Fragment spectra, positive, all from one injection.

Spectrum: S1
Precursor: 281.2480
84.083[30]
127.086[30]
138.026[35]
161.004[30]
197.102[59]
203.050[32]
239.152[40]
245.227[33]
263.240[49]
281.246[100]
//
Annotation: Precursor loses 2 H2O to 245.227. tR 168 s.

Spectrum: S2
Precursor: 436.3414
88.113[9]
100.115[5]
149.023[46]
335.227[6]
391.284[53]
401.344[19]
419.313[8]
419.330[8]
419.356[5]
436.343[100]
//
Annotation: Precursor loses C2H7N to 391.284. Tentatively Diisononyl phthalate, CC(C)CCCCCCOC(=O)c1ccccc1C(=O)OCCCCCCC(C)C or a related isomer (C26H42O4, [M+NH4]+). Likely class: Benzene and substituted derivatives. A better scan would help confirm this. (p = 0.52). tR 168 s.
Structure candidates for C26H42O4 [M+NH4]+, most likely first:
Diisononyl phthalate, CC(C)CCCCCCOC(=O)c1ccccc1C(=O)OCCCCCCC(C)C: 21%
Dinonyl phthalate, CCCCCCCCCOC(=O)c1ccccc1C(=O)OCCCCCCCCC: 5%
Octyl decyl phthalate, CCCCCCCCCCOC(=O)c1ccccc1C(=O)OCCCCCCCC: 5%
2-octadecoxycarbonylbenzoic acid, CCCCCCCCCCCCCCCCCCOC(=O)c1ccccc1C(=O)O: 5%
2-(11-methylheptadecoxycarbonyl)benzoic acid, CCCCCCC(C)CCCCCCCCCCOC(=O)c1ccccc1C(=O)O: 4%
none of these: 60%

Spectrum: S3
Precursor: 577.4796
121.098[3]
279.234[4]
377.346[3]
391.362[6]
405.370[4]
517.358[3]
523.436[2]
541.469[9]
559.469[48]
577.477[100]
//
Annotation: Precursor loses H2O to 559.469. Ranked ion formulas (unconfirmed): C31H65N2O7+, score 0.73. If right, neutral C31H64N2O7, [M+H]+. If C31H65N2O7+: main product ions: 559.469 C31H63N2O6+, 405.370 C22H49N2O4+, 121.098 C4H13N2O2+. tR 168 s.

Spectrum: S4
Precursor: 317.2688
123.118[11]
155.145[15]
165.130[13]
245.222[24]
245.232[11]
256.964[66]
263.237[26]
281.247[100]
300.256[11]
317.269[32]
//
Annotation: Precursor loses 2 H2O to 281.247, 3 H2O to 263.237. Assigned ions: 281.247 C18H33O2+, 263.237 C18H31O+. Tentatively 9,10-Dihydroxystearic acid, CCCCCCCCC(O)C(O)CCCCCCCC(=O)O or a related isomer (C18H36O4, [M+H]+). tR 170 s.

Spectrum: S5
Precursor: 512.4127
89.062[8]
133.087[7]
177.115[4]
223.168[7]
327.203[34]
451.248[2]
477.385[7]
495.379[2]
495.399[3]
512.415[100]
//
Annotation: Tentative composition C26H58NO8+. A better scan would help confirm this. (p = 0.68). tR 173 s.
Structure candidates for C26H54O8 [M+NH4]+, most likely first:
Dodecylheptaglycol, CCCCCCCCCCCCOCCOCCOCCOCCOCCOCCOCCO: 25%
CCCCCCOCCOCCOCCOCCOCCOCCOCCOCCCCCC: 3%
none of these: 72%

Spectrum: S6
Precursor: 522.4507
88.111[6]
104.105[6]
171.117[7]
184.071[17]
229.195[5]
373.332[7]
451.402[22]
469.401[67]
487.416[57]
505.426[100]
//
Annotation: Precursor loses NH3 to 505.426, H2O + NH3 to 487.416. Small ions: 171.117 C13H15+. tR 173 s.

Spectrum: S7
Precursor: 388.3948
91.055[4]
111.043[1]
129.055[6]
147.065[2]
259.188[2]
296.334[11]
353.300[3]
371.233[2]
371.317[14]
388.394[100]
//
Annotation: Ion formula C27H50N+; adduct and structure open. tR 175 s.

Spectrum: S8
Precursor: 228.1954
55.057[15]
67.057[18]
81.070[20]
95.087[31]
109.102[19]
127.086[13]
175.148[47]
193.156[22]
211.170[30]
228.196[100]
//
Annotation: Precursor loses NH3 to 211.170. Fragments: 211.170 C13H23O2+, 175.148 C13H19+, 81.070 C6H9+. Ion formula C13H26NO2+; adduct and structure open. tR 178 s.

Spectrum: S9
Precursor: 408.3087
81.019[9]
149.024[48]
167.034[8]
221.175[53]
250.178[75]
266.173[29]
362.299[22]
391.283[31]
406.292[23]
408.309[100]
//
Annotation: Precursor loses NH3 to 391.283. Tentative composition C24H42NO4+. A better scan would help confirm this. tR 178 s.

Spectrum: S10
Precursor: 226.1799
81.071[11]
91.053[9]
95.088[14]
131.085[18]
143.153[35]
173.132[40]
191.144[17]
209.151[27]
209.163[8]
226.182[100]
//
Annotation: Precursor loses H2O + NH3 to 191.144. Small ions: 81.071 C6H9+. tR 180 s.

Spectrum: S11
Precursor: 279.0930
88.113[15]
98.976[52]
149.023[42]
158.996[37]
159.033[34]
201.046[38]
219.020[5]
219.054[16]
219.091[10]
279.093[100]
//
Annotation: Precursor loses C6H6 to 201.046. Ion formula C18H16OP+; adduct and structure open. Much of the strong signal is not assigned to this ion. tR 183 s.

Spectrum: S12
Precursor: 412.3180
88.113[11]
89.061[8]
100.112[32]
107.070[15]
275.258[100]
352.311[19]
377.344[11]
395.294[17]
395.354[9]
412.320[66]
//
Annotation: Precursor loses NH3 to 395.294. Ranked ion formulas (unconfirmed): C22H42N3O4+, score 0.61. If right, neutral C22H41N3O4, [M+H]+. If C22H42N3O4+: fragment formulas: 275.258 C16H35O3+, 107.070 C4H11O3+, 100.112 C6H14N+, 88.113 C5H14N+. tR 184 s.

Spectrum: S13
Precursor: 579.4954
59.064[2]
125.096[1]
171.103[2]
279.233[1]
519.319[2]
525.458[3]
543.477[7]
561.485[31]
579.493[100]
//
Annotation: Precursor loses H2O to 561.485, 2 H2O to 543.477. Small ions: 171.103 C9H15O3+. Ranked ion formulas (unconfirmed): C34H68NaO5+, score 0.17; C31H67N2O7+, score 0.15. tR 185 s.

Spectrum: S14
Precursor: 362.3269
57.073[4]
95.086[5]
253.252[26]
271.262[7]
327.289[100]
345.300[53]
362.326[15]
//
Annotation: Precursor loses NH3 to 345.300. Main product ions: 345.300 C20H41O4+, 327.289 C20H39O3+, 253.252 C17H33O+. Likely the lipid MG 17:0 (C20H40O4, [M+NH4]+). (p = 0.83). tR 186 s.

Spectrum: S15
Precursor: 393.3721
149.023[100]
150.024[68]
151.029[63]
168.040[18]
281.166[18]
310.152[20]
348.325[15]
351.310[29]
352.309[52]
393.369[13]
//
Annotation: Small ions: 168.040 C6H6N3O3+. tR 186 s.

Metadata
Run type: pooled QC
Method: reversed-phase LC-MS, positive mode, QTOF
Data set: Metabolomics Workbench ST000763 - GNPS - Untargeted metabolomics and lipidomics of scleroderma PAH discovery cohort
